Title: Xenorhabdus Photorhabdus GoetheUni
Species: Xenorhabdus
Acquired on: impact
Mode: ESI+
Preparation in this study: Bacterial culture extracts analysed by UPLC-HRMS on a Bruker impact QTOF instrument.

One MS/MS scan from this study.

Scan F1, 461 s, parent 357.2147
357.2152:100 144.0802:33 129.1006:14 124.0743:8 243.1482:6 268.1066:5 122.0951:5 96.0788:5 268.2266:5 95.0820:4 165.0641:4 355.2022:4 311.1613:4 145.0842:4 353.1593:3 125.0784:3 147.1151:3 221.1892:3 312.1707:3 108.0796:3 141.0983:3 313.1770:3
C19H30N2NaO3+; most likely C19H30N2O3 as [M+Na]+. No structure assigned. Another ion of the same compound would help confirm this. (p = 0.73)
